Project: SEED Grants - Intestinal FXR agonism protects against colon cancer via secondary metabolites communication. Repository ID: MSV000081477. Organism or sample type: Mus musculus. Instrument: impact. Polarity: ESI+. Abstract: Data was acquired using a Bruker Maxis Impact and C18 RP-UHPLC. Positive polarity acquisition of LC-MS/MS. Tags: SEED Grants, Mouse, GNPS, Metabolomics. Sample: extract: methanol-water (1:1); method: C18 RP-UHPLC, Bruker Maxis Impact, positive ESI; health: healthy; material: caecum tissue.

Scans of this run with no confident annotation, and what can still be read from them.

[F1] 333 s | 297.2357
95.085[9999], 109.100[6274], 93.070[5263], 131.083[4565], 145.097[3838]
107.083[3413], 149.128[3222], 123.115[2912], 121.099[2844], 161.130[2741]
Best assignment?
Small ions: 95.085 C7H11+, 93.070 C7H9+.

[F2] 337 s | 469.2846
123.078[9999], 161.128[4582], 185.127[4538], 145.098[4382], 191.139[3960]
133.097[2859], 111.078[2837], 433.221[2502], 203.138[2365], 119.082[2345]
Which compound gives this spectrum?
Small ions: 133.097 C5H13N2O2+.

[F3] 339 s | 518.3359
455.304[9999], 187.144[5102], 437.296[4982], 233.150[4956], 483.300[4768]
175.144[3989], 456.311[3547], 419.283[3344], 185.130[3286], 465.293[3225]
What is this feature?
Mass differences fit H2O + NH3 to 483.300.

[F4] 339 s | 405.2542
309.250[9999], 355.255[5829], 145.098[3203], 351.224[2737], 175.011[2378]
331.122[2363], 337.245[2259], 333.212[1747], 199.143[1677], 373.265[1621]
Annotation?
Mass differences fit 3 H2O to 351.224.

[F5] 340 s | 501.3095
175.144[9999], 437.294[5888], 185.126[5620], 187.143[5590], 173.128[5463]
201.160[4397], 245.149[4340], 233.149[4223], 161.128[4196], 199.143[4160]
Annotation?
Mass differences fit CH2O2 + H2O to 437.294.

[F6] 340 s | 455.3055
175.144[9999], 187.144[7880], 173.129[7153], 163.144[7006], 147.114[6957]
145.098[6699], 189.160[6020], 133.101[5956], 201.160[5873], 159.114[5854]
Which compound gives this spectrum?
Small ions: 163.144 C7H19N2O2+, 133.101 C10H13+.

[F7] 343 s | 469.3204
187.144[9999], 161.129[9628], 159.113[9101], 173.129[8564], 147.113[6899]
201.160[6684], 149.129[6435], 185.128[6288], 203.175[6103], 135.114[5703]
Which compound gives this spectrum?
No confident match or formula.

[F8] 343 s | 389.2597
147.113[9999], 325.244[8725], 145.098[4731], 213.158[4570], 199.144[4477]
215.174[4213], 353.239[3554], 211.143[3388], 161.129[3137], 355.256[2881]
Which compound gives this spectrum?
Mass differences fit 2 H2O to 353.239, CH2O2 + H2O to 325.244.
